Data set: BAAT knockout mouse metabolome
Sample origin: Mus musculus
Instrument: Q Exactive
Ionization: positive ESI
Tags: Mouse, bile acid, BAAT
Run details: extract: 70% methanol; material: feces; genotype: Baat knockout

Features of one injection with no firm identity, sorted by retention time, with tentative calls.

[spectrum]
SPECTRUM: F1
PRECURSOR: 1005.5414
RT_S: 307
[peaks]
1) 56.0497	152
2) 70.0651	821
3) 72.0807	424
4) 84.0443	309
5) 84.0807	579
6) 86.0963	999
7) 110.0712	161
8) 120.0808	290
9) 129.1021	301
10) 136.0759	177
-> Small ions: 136.0759 C8H10NO+, 129.1021 C6H13N2O+, 120.0808 C8H10N+, 110.0712 C5H8N3+, 86.0963 C5H12N+, 84.0807 C5H10N+, 84.0443 C4H6NO+, 72.0807 C4H10N+, 70.0651 C4H8N+, 56.0497 C3H6N+.

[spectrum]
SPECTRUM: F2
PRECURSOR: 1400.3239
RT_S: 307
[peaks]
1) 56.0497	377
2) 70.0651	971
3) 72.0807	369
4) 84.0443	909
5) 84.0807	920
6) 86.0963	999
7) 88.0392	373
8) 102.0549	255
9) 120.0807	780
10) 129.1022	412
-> Small ions: 129.1022 C6H13N2O+, 120.0807 C8H10N+, 102.0549 C4H8NO2+, 88.0392 C3H6NO2+, 86.0963 C5H12N+, 84.0807 C5H10N+, 84.0443 C4H6NO+, 72.0807 C4H10N+, 70.0651 C4H8N+, 56.0497 C3H6N+.

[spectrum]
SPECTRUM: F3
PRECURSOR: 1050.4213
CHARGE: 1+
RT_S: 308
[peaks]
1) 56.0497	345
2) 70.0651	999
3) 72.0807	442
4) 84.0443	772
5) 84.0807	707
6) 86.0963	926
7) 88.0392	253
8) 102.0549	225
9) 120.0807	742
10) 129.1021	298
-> Small ions: 129.1021 C6H13N2O+, 120.0807 C8H10N+, 102.0549 C4H8NO2+, 88.0392 C3H6NO2+, 86.0963 C5H12N+, 84.0807 C5H10N+, 84.0443 C4H6NO+, 72.0807 C4H10N+, 70.0651 C4H8N+, 56.0497 C3H6N+.

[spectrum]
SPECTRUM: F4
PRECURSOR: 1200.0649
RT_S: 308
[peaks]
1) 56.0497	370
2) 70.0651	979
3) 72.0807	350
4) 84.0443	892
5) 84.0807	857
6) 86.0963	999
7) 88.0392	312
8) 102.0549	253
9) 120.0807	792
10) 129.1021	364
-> Small ions: 129.1021 C6H13N2O+, 120.0807 C8H10N+, 102.0549 C4H8NO2+, 88.0392 C3H6NO2+, 86.0963 C5H12N+, 84.0807 C5H10N+, 84.0443 C4H6NO+, 72.0807 C4H10N+, 70.0651 C4H8N+, 56.0497 C3H6N+.

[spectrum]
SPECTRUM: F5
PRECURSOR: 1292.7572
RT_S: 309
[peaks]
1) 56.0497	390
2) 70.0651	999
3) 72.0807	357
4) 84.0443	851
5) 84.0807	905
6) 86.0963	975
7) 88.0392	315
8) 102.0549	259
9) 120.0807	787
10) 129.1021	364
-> Small ions: 129.1021 C6H13N2O+, 120.0807 C8H10N+, 102.0549 C4H8NO2+, 88.0392 C3H6NO2+, 86.0963 C5H12N+, 84.0807 C5H10N+, 84.0443 C4H6NO+, 72.0807 C4H10N+, 70.0651 C4H8N+, 56.0497 C3H6N+.

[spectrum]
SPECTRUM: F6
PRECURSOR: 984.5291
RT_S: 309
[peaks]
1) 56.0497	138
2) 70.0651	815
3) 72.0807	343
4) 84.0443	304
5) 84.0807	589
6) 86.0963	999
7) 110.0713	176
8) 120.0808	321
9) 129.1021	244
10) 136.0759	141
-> Small ions: 136.0759 C8H10NO+, 129.1021 C6H13N2O+, 120.0808 C8H10N+, 110.0713 C5H8N3+, 86.0963 C5H12N+, 84.0807 C5H10N+, 84.0443 C4H6NO+, 72.0807 C4H10N+, 70.0651 C4H8N+, 56.0497 C3H6N+.

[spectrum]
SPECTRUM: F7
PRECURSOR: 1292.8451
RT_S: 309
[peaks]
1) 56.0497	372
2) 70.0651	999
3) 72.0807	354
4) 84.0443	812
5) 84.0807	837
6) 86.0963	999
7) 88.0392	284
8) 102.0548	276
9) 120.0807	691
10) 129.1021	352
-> Small ions: 129.1021 C6H13N2O+, 120.0807 C8H10N+, 102.0548 C4H8NO2+, 88.0392 C3H6NO2+, 86.0963 C5H12N+, 84.0807 C5H10N+, 84.0443 C4H6NO+, 72.0807 C4H10N+, 70.0651 C4H8N+, 56.0497 C3H6N+.

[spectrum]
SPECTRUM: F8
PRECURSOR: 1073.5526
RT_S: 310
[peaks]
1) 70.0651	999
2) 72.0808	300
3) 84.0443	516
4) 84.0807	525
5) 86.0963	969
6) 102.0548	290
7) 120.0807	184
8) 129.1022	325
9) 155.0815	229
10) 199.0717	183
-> Small ions: 155.0815 C7H11N2O2+, 129.1022 C6H13N2O+, 120.0807 C8H10N+, 102.0548 C4H8NO2+, 86.0963 C5H12N+, 84.0807 C5H10N+, 84.0443 C4H6NO+, 72.0808 C4H10N+, 70.0651 C4H8N+.

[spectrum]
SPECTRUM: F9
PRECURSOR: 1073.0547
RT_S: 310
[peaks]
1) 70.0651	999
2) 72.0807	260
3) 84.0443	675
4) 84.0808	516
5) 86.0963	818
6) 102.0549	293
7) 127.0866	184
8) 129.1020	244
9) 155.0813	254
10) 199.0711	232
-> Small ions: 155.0813 C7H11N2O2+, 129.1020 C6H13N2O+, 127.0866 C6H11N2O+, 102.0549 C4H8NO2+, 86.0963 C5H12N+, 84.0808 C5H10N+, 84.0443 C4H6NO+, 72.0807 C4H10N+, 70.0651 C4H8N+.

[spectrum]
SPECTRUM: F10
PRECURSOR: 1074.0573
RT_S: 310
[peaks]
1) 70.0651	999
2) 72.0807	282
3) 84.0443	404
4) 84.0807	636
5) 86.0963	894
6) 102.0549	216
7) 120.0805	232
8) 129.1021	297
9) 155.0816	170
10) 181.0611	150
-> Small ions: 155.0816 C7H11N2O2+, 129.1021 C6H13N2O+, 120.0805 C8H10N+, 102.0549 C4H8NO2+, 86.0963 C5H12N+, 84.0807 C5H10N+, 84.0443 C4H6NO+, 72.0807 C4H10N+, 70.0651 C4H8N+.

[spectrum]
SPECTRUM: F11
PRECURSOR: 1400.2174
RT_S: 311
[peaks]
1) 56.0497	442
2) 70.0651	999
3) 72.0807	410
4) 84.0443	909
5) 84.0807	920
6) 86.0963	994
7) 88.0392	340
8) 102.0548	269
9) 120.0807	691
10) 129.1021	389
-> Small ions: 129.1021 C6H13N2O+, 120.0807 C8H10N+, 102.0548 C4H8NO2+, 88.0392 C3H6NO2+, 86.0963 C5H12N+, 84.0807 C5H10N+, 84.0443 C4H6NO+, 72.0807 C4H10N+, 70.0651 C4H8N+, 56.0497 C3H6N+.

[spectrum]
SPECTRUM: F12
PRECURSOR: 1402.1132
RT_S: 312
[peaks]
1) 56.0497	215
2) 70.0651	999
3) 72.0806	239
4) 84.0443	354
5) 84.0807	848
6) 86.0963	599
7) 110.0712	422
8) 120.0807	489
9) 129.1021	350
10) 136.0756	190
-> Small ions: 136.0756 C8H10NO+, 129.1021 C6H13N2O+, 120.0807 C8H10N+, 110.0712 C5H8N3+, 86.0963 C5H12N+, 84.0807 C5H10N+, 84.0443 C4H6NO+, 72.0806 C4H10N+, 70.0651 C4H8N+, 56.0497 C3H6N+.

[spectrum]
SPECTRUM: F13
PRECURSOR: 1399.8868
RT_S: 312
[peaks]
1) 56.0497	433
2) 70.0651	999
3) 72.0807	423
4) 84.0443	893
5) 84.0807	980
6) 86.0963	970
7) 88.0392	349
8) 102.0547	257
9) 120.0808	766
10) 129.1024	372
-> Small ions: 129.1024 C6H13N2O+, 120.0808 C8H10N+, 102.0547 C4H8NO2+, 88.0392 C3H6NO2+, 86.0963 C5H12N+, 84.0807 C5H10N+, 84.0443 C4H6NO+, 72.0807 C4H10N+, 70.0651 C4H8N+, 56.0497 C3H6N+.

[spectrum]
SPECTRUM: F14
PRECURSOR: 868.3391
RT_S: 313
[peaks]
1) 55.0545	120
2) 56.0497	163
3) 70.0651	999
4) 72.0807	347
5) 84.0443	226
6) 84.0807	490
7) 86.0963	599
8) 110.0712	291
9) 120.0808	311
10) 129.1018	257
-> Small ions: 129.1018 C6H13N2O+, 120.0808 C8H10N+, 110.0712 C5H8N3+, 86.0963 C5H12N+, 84.0807 C5H10N+, 84.0443 C4H6NO+, 72.0807 C4H10N+, 70.0651 C4H8N+, 56.0497 C3H6N+, 55.0545 C4H7+.

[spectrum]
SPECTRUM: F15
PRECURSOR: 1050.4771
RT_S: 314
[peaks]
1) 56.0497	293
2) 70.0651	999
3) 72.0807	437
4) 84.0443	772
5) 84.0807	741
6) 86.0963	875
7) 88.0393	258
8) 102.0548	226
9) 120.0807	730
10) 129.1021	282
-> Small ions: 129.1021 C6H13N2O+, 120.0807 C8H10N+, 102.0548 C4H8NO2+, 88.0393 C3H6NO2+, 86.0963 C5H12N+, 84.0807 C5H10N+, 84.0443 C4H6NO+, 72.0807 C4H10N+, 70.0651 C4H8N+, 56.0497 C3H6N+.
